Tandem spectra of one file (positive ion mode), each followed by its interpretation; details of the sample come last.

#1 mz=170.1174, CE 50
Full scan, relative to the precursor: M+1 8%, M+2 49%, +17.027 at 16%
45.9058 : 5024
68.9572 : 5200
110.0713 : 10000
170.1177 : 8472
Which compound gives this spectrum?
Ion formula probably C9H16NO2+. Retention time: 380 s.

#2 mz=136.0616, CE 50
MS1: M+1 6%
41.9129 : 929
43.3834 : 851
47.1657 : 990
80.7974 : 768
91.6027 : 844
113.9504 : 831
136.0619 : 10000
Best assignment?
Composition C5H6N5+; not identified further. A better scan would help confirm this. Retention time: 380 s.

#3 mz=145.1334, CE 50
43.0179 : 1985 [C2H3O+]
58.0652 : 3455 [C3H8N+ (C4H9NO lost)]
60.0809 : 5166 [C3H10N+ (C4H7NO lost)]
62.9289 : 2754
86.0600 : 7510 [C4H8NO+ (C3H9N lost)]
87.0441 : 10000
100.1124 : 4192 [C6H14N+ (CH3NO lost)]
121.9661 : 4648
128.0825 : 1870
145.1336 : 7910 [precursor]
Which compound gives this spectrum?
Composition C7H17N2O+; not identified further. Confidence 0.99. The spectrum may be mixed. Retention time: 382 s.
Chance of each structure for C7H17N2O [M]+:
- [2-(ethylamino)-2-oxoethyl]-trimethylazanium, CCNC(=O)C[N+](C)(C)C (0.16)
- 4-aminobutanoyl(trimethyl)azanium, C[N+](C)(C)C(=O)CCCN (0.06)
- [2-(dimethylamino)-2-oxoethyl]-trimethylazanium, CN(C)C(=O)C[N+](C)(C)C (0.05)
- [(2S)-1-amino-1-oxobutan-2-yl]-trimethylazanium, CCC(C(N)=O)[N+](C)(C)C (0.04)
- none of these (0.69)

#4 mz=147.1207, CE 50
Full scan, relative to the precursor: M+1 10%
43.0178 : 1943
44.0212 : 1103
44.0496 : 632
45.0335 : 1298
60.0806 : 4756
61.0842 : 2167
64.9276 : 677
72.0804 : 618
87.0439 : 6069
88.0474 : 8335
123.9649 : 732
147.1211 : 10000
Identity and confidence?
Composition C7H16NO2+; not identified further. What was isolated is the M+1 isotope of that ion. Confidence 0.98. Retention time: 380 s.

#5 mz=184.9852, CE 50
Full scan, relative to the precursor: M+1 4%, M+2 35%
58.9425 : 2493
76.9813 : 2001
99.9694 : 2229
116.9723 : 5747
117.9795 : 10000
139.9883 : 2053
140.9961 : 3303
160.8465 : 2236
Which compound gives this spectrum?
Likely inorganic or metal-containing ion. Confidence 0.80. Retention time: 384 s.

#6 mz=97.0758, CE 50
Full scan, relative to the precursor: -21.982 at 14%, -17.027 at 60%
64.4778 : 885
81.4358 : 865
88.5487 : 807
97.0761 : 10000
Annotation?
Composition C5H9N2+; not identified further. A better scan would help confirm this. Retention time: 381 s.

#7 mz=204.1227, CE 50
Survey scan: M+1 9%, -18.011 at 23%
60.0811 : 2012 [C3H10N+]
79.7051 : 1810
79.7876 : 1942
85.0282 : 10000 [C4H5O2+]
Identity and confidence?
Composition C9H18NO4+; not identified further. Confidence 1.00. Retention time: 381 s.

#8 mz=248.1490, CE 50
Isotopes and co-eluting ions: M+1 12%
60.0808 : 3716 [C3H10N+]
72.2938 : 2393
85.0284 : 10000 [C4H5O2+]
What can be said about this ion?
Likely the lipid CAR 4:0;O (C11H21NO5, [M+H]+). Confidence 0.72. Retention time: 383 s.

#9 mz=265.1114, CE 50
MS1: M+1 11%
80.9563 : 3525
122.0714 : 10000 [C6H8N3+]
What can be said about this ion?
Composition C12H17N4OS+; not identified further. A better scan would help confirm this. Confidence 0.97. Retention time: 383 s.

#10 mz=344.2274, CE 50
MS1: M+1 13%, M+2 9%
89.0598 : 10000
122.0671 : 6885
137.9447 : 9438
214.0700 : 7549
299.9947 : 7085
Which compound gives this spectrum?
Likely heptaethylene glycol, OCCOCCOCCOCCOCCOCCOCCO (C14H30O8, [M+NH4]+). Some main peaks are unassigned, so the spectrum may be mixed. Retention time: 381 s.

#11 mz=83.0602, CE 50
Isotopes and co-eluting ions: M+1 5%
42.0338 : 10000 [C2H4N+ (C2H3N lost)]
83.0604 : 2366 [precursor]
Annotation?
Composition C4H7N2+; not identified further. A better scan would help confirm this. Confidence 0.98. Retention time: 381 s.

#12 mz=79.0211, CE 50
42.1316 : 406
51.9867 : 448
61.0107 : 976 [C2H5S+ (H2O lost)]
63.9976 : 2245
72.4892 : 409
72.5952 : 445
79.0211 : 10000 [precursor]
What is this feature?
[M+H]+ of C2H6OS; a weak lead is Dimethyl sulfoxide, C[S+](C)[O-] or something close to it. Confidence 0.66. Retention time: 383 s.
Chance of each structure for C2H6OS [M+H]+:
- Dimethyl sulfoxide, C[S+](C)[O-] (0.34)
- 2-Mercaptoethanol, OCCS (0.20)
- CC[SH]=O (0.05)
- none of these (0.41)

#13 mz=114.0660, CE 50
40.0603 : 670
44.0494 : 9673 [C2H6N+ (C2H2N2O lost)]
86.9975 : 743
114.0660 : 10000 [precursor]
Annotation?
C4H8N3O+; most likely C4H7N3O as [M+H]+. No structure assigned. Confidence 0.83. Retention time: 383 s.
Chance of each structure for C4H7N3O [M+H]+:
- Creatinine, CN1CC(=O)NC1=N (0.37)
- none of these (0.63)

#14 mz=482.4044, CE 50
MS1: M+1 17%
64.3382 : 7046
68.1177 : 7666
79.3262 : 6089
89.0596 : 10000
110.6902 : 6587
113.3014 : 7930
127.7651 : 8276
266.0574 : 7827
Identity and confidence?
Ion formula probably C25H56NO7+. A better scan would help confirm this. Some main peaks are unassigned, so the spectrum may be mixed. Retention time: 383 s.

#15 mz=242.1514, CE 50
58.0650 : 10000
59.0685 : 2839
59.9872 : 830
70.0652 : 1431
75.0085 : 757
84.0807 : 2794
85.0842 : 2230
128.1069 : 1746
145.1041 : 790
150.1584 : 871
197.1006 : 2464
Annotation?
Small ions: 128.1069 C7H14NO+, 84.0807 C5H10N+, 70.0652 C4H8N+, 58.0650 C3H8N+. Commonly read as 84.0807 (lysine or pipecolate immonium), though other structures fit. No confident formula. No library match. The spectrum may be mixed. Retention time: 381 s.

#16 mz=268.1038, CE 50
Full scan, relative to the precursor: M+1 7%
50.6697 : 1421
85.7444 : 1327
136.0616 : 10000 [C5H6N5+]
154.3338 : 1556
What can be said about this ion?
Composition C10H14N5O4+; not identified further. A better scan would help confirm this. Confidence 0.92. Retention time: 381 s.
Chance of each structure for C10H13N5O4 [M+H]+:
- 2-(hydroxymethyl)-5-(2-imino-1H-purin-9-yl)oxolane-3,4-diol, N=c1nc2c(c[nH]1)ncn2C1OC(CO)C(O)C1O (0.12)
- Adenosine, Nc1ncnc2c1ncn2C1OC(CO)C(O)C1O (0.05)
- 2-(6-aminopurin-9-yl)oxane-3,4,5-triol, Nc1ncnc2c1ncn2C1OCC(O)C(O)C1O (0.04)
- none of these (0.79)

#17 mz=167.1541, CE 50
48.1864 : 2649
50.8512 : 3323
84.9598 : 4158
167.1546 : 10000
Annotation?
Ion formula probably C10H19N2+. A better scan would help confirm this. Some main peaks are unassigned, so the spectrum may be mixed. The spectrum may be mixed. Retention time: 383 s.

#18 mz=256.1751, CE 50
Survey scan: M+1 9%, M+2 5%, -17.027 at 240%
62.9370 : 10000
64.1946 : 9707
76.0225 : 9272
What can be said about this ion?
Ion formula probably C10H26NO6+. Another ion of the same compound would help confirm this. Some main peaks are unassigned, so the spectrum may be mixed. Retention time: 383 s.

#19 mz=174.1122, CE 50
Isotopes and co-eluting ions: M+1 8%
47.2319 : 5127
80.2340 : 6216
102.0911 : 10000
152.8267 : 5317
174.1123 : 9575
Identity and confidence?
Composition C8H16NO3+; not identified further. A better scan would help confirm this. Retention time: 381 s.

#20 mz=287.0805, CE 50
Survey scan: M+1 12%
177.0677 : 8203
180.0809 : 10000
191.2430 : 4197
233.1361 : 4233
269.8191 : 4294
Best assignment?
Ion formula probably C9H21O6P2+. A better scan would help confirm this. Some main peaks are unassigned, so the spectrum may be mixed. Retention time: 383 s.

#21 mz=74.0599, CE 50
40.9151 : 533
46.0651 : 10000 [C2H8N+ (CO lost)]
56.0493 : 610 [C3H6N+ (H2O lost)]
57.0332 : 549 [C3H5O+ (NH3 lost)]
57.0697 : 613
74.0600 : 1777 [precursor]
Annotation?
C3H8NO+; most likely C3H7NO as [M+H]+. No structure assigned. Confidence 0.98. The spectrum may be mixed. Retention time: 383 s.
Chance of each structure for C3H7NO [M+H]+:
- Dimethylformamide, CN(C)C=O (0.49)
- N-Methylacetamide, CNC(C)=O (0.11)
- none of these (0.40)

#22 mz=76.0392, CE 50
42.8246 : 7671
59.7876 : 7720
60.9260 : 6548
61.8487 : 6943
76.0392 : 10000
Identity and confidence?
Composition C2H6NO2+; not identified further. A better scan would help confirm this. Some main peaks are unassigned, so the spectrum may be mixed. Retention time: 381 s.

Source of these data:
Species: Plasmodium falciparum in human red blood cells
Acquired on: Thermo Orbitrap Exploris 240
Health: infected
Strain: PfD7-GFP
Material: red blood cells
Dose: 41 µM
Time: 8 h
Sample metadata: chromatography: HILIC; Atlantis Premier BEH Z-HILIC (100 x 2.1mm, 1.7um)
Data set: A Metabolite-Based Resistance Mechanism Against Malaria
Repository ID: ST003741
